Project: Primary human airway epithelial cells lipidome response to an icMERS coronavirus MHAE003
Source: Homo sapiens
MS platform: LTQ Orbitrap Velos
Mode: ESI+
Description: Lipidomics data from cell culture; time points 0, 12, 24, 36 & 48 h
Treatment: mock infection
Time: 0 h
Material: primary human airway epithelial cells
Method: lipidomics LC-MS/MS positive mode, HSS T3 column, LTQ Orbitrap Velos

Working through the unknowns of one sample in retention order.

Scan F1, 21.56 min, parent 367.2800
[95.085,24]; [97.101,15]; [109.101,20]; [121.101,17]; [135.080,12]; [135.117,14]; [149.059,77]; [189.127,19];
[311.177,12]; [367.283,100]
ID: Best ion formula, uncertain: C22H39O4+.
Peaks: m/z 367.283 C22H39O4+ precursor; m/z 189.127 C13H17O+; m/z 149.059 C9H9O2+; m/z 135.117 C10H15+; m/z 135.080 C9H11O+; m/z 121.101 C9H13+; m/z 109.101 C8H13+; m/z 97.101 C7H13+; m/z 95.085 C7H11+

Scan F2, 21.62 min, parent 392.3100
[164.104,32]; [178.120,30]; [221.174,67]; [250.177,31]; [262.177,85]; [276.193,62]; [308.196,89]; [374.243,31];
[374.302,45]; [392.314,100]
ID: Unassigned.

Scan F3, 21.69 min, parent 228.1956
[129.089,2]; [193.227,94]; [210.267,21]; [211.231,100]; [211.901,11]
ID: Best ion formula, uncertain: C13H26NO2+. Much of the strong signal is not assigned to this ion.

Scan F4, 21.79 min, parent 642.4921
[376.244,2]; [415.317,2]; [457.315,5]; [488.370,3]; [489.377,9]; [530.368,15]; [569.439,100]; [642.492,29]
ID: Candidate ion formulas, none certain: C36H68NO8+ 0.48.

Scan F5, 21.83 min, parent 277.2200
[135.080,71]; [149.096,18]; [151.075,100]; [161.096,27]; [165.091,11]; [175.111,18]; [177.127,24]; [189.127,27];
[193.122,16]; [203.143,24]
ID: No annotation.

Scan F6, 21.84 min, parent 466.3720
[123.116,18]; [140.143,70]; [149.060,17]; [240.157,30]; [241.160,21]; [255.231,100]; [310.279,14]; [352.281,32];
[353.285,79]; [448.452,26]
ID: Best ion formula, uncertain: C24H52NO7+. This spectrum alone may not be enough to confirm it.
Peaks: m/z 352.281 C21H38NO3+; m/z 255.231 C16H31O2+; m/z 241.160 C17H21O+; m/z 149.060 C9H9O2+; m/z 123.116 C9H15+

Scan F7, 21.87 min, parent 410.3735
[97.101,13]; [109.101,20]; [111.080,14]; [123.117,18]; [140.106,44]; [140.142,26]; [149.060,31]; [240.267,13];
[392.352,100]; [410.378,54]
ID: Low-mass fragments fit 140.142 C9H18N+, 123.117 C9H15+, 109.101 C8H13+, 97.101 C7H13+.

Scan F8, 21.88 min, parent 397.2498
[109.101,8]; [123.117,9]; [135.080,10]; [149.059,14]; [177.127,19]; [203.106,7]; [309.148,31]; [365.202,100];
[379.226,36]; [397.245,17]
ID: Low-mass fragments fit 123.117 C9H15+, 109.101 C8H13+.

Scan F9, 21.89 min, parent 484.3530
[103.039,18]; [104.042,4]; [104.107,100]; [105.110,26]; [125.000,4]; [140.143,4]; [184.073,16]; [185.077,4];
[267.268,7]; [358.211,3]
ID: Candidate ion formulas, none certain: C27H51NO4P+ 0.09. Low-mass fragments fit 104.107 C5H14NO+, 103.039 C4H7O3+. Commonly read as 104.107 (choline), though other structures fit.

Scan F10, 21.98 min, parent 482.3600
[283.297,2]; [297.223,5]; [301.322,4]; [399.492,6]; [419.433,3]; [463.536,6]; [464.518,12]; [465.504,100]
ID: Composition C24H53NO6P+; not identified further. A better scan would help confirm this. Much of the strong signal is not assigned to this ion.

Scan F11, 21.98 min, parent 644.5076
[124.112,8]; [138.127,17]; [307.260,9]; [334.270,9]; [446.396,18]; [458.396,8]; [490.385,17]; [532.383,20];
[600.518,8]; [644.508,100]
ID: Precursor loses CO2 to 600.518. Low-mass fragments fit 138.127 C9H16N+, 124.112 C8H14N+.

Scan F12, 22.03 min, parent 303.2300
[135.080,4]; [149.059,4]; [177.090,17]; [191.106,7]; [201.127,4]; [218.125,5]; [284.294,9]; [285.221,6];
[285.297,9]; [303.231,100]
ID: Best ion formula, uncertain: C20H31O2+.
Peaks: m/z 303.231 C20H31O2+ precursor; m/z 285.221 C20H29O+ (H2O lost); m/z 201.127 C14H17O+; m/z 191.106 C12H15O2+; m/z 177.090 C11H13O2+; m/z 149.059 C9H9O2+; m/z 135.080 C9H11O+

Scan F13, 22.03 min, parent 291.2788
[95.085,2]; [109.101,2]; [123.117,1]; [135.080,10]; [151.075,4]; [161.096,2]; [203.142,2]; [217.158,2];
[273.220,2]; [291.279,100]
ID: Low-mass fragments fit 123.117 C9H15+, 109.101 C8H13+, 95.085 C7H11+.

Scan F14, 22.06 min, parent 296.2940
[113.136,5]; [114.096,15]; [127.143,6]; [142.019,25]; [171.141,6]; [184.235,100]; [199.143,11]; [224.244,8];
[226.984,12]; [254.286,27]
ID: Composition C19H38NO+; not identified further. A better scan would help confirm this. Much of the strong signal is not assigned to this ion.

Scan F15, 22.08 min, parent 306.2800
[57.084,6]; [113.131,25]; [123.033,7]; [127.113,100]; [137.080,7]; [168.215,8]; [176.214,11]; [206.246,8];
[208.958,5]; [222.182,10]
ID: Best ion formula, uncertain: C20H36NO+. A better scan would help confirm this.

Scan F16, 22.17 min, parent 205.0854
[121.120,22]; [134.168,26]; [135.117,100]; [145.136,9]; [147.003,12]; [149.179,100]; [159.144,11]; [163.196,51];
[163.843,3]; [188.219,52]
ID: Composition C12H13O3+; not identified further. A better scan would help confirm this. Much of the strong signal is not assigned to this ion.

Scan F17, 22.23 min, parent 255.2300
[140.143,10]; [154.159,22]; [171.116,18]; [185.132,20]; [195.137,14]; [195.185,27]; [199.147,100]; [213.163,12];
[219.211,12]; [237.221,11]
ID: Best ion formula, uncertain: C16H31O2+. A better scan would help confirm this.

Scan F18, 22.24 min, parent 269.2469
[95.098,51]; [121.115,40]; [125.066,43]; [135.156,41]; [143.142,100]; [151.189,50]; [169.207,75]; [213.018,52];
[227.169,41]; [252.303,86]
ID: Best ion formula, uncertain: C17H33O2+. Much of the strong signal is not assigned to this ion.

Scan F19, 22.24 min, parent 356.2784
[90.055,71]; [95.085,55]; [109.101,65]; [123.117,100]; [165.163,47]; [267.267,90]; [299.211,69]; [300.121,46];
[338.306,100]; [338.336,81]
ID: Best ion formula, uncertain: C20H38NO4+.
Peaks: m/z 267.267 C18H35O+ (C2H3NO3 lost); m/z 165.163 C12H21+; m/z 123.117 C9H15+; m/z 109.101 C8H13+; m/z 95.085 C7H11+; m/z 90.055 C3H8NO2+

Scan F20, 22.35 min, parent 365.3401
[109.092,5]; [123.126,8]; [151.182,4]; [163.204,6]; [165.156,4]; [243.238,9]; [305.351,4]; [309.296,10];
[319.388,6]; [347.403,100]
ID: Best ion formula, uncertain: C24H45O2+. A better scan would help confirm this. Much of the strong signal is not assigned to this ion.

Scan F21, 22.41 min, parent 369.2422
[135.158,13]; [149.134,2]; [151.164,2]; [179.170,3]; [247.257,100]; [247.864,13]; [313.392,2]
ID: Composition C24H33O3+; not identified further. A better scan would help confirm this. Much of the strong signal is not assigned to this ion.

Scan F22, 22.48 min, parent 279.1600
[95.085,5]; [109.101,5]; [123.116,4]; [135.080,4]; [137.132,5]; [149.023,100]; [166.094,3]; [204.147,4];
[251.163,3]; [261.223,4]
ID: Likely formula C16H22O4 ([M+H]+, ion C16H23O4+). A better scan would help confirm this.
Ranked candidates for C16H22O4 [M+H]+: Dibutyl phthalate, CCCCOC(=O)c1ccccc1C(=O)OCCCC, p=0.30; Diisobutyl phthalate, CC(C)COC(=O)c1ccccc1C(=O)OCC(C)C, p=0.06; MEHP, CCCCC(CC)COC(=O)c1ccccc1C(=O)O, p=0.04; something else, p=0.60
Peaks: m/z 149.023 C8H5O3+; m/z 137.132 C10H17+; m/z 135.080 C9H11O+; m/z 123.116 C9H15+; m/z 109.101 C8H13+; m/z 95.085 C7H11+

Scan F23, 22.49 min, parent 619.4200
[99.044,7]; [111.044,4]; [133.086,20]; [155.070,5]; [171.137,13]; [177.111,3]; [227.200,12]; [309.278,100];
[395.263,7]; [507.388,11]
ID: Candidate ion formulas, none certain: C36H59O8+ 0.28.

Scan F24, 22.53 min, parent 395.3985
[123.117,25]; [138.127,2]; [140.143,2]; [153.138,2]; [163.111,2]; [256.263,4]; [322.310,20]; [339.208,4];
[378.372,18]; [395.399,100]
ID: Tentatively N-(2,2,6,6-tetramethylpiperidin-4-yl)hexadecanamide, CCCCCCCCCCCCCCCC(=O)NC1CC(C)(C)NC(C)(C)C1 or a related isomer (C25H50N2O, [M+H]+).
Ranked candidates for C25H50N2O [M+H]+: N-(2,2,6,6-tetramethylpiperidin-4-yl)hexadecanamide, CCCCCCCCCCCCCCCC(=O)NC1CC(C)(C)NC(C)(C)C1, p=0.65; something else, p=0.35
Peaks: m/z 395.399 C25H51N2O+ precursor; m/z 378.372 C25H48NO+ (NH3 lost); m/z 322.310 C21H40NO+ (C4H11N lost); m/z 256.263 C16H34NO+; m/z 163.111 C11H15O+; m/z 153.138 C9H17N2+; m/z 140.143 C9H18N+; m/z 138.127 C9H16N+; m/z 123.117 C9H15+

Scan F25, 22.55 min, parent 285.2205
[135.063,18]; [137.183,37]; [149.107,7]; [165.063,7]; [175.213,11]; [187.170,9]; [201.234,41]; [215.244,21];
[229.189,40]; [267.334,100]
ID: Composition C20H29O+; not identified further. A better scan would help confirm this. Much of the strong signal is not assigned to this ion.

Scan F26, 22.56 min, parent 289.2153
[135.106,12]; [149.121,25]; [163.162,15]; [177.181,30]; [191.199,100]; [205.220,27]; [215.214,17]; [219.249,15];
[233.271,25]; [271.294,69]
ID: Composition C19H29O2+; not identified further. A better scan would help confirm this. Much of the strong signal is not assigned to this ion.

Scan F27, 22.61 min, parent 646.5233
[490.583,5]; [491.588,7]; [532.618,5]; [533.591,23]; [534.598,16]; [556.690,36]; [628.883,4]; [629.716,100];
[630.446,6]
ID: Reads as inorganic or metal-containing ion. A better scan would help confirm this.

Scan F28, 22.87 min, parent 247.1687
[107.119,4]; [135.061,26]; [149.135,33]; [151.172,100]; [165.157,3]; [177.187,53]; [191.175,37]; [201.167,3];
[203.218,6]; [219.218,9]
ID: Composition C16H23O2+; not identified further. A better scan would help confirm this. Much of the strong signal is not assigned to this ion.

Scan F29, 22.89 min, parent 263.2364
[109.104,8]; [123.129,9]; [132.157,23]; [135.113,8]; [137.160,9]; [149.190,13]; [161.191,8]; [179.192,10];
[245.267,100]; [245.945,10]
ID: Best ion formula, uncertain: C18H31O+. A better scan would help confirm this. Much of the strong signal is not assigned to this ion.

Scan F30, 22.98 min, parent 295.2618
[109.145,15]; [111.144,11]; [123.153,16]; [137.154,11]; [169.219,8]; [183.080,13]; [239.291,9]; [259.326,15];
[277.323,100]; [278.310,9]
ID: Best ion formula, uncertain: C19H35O2+. A better scan would help confirm this. Much of the strong signal is not assigned to this ion.

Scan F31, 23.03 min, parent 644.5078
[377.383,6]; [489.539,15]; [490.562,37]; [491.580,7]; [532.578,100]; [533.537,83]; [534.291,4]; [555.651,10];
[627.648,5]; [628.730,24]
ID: Reads as inorganic or metal-containing ion.

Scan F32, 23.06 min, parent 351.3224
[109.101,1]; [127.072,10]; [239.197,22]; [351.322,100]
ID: Likely formula C19H38N6 ([M+H]+, ion C19H39N6+).
Ranked candidates for C19H38N6 [M+H]+: CC(C)(C)CC(C)(C)Nc1nc(N)nc(NC(C)(C)CC(C)(C)C)n1 (in silico), p=0.18; something else, p=0.82
Peaks: m/z 351.322 C19H39N6+ precursor; m/z 239.197 C11H23N6+

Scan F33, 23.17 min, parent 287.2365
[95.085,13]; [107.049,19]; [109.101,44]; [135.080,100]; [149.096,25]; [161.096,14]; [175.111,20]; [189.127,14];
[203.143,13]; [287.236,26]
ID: Likely formula C20H30O ([M+H]+, ion C20H31O+).
Peaks: m/z 287.236 C20H31O+ precursor; m/z 203.143 C14H19O+ (C6H12 lost); m/z 189.127 C13H17O+ (C7H14 lost); m/z 175.111 C12H15O+; m/z 161.096 C11H13O+; m/z 149.096 C10H13O+; m/z 135.080 C9H11O+; m/z 109.101 C8H13+; m/z 107.049 C7H7O+; m/z 95.085 C7H11+

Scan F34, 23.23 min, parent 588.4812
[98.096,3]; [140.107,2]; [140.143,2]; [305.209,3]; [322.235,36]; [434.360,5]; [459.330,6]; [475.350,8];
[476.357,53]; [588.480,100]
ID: Candidate ion formulas, none certain: C33H66NO7+ 0.87. Assuming C33H66NO7+: main product ions: 476.357 C25H50NO7+, 459.330 C25H47O7+, 305.209 C19H29O3+.
